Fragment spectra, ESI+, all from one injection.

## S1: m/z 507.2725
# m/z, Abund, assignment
85.029, 12, C4H5O2+
107.085, 7, C8H11+
126.022, 33, C2H8NO3S+
137.098, 8, 
144.099, 15, 
145.101, 10, C11H13+
159.115, 11, 
161.132, 8, C12H17+
163.073, 7, 
175.111, 8, C12H15O+
175.149, 8, C13H19+
177.163, 11, C13H21+
178.169, 7, 
183.117, 9, C14H15+
185.132, 13, C14H17+
203.106, 23, C13H15O2+
203.141, 8, 
221.153, 14, C14H21O2+
223.164, 9, C9H23N2O4+
241.179, 10, C14H25O3+
243.083, 11, 
259.190, 15, C14H27O4+
269.189, 13, C19H25O+
297.204, 11, C17H29O4+
315.194, 15, C20H27O3+
325.203, 12, C15H33O5S+
330.169, 18, 
331.189, 100, C20H27O4+
332.193, 20, 
333.207, 13, 
381.273, 8, C21H37N2O4+
382.258, 25, C21H36NO5+
383.288, 16, C21H39N2O4+
384.273, 63, C21H38NO5+
385.275, 11, 
507.271, 22, C23H43N2O8S+ precursor
ID: Tentative composition C23H43N2O8S+. This scan alone may not settle the call. Elutes at 131 s.

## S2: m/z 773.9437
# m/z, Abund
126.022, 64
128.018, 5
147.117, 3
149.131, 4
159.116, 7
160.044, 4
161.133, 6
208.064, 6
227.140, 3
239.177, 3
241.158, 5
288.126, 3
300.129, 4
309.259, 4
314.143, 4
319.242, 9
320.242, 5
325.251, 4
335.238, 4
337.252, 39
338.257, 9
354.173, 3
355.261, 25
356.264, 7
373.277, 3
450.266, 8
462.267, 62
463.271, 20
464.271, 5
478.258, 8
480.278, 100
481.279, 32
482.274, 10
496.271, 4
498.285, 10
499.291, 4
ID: By mass alone: 161.133 C12H17+, 159.116 C12H15+. No confident formula. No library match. Elutes at 130 s.

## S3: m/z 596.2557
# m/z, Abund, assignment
126.022, 24, C2H8NO3S+
133.101, 3, 
145.100, 3, 
147.117, 3, 
159.117, 7, C12H15+
161.133, 3, 
185.132, 5, C14H17+
197.133, 2, 
199.149, 10, C15H19+
201.163, 2, 
208.064, 18, C7H14NO4S+
209.133, 10, C16H17+
211.148, 5, C16H19+
213.163, 9, C16H21+
223.148, 2, 
225.164, 4, C17H21+
227.143, 19, C16H19O+
227.179, 8, C17H23+
228.145, 3, 
229.157, 4, 
241.159, 3, 
241.195, 5, C18H25+
243.173, 3, 
295.206, 2, 
295.241, 3, 
309.256, 2, 
319.241, 18, C24H31+
320.245, 5, 
337.252, 52, C24H33O+
338.256, 14, 
352.157, 3, 
354.172, 2, 
462.266, 100, C22H40NO9+
463.269, 26, 
464.267, 6, C22H42NO7S+
480.276, 7, 
ID: Tentatively 3-Sulfocholyltaurine, CC(CCC(=O)NCCS(=O)(=O)O)C1CCC2C3C(O)CC4CC(OS(=O)(=O)O)CCC4(C)C3CC(O)C12C or a related isomer (C26H45NO10S2, [M+H]+). Likely class: Steroids and steroid derivatives. Elutes at 125 s.
Ranked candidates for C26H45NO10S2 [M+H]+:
3-Sulfocholyltaurine, CC(CCC(=O)NCCS(=O)(=O)O)C1CCC2C3C(O)CC4CC(OS(=O)(=O)O)CCC4(C)C3CC(O)C12C, p=40%
CC(CCC(=O)NCCS(=O)(=O)O)C1CCC2C3C(OS(=O)(=O)O)CC4CC(O)CCC4(C)C3CC(O)C12C, p=13%
CC(CCC(=O)NCCS(=O)(=O)O)C1CCC2C3C(OS(=O)(=O)O)C(O)C4CC(O)CCC4(C)C3CCC12C, p=6%
something else, p=41%

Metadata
Species: Mus musculus
Acquired on: impact
Genotype: ApoE knockout
Material: feces
Data set: ApoE-Knockout Mice Hypoxia Antibiotics
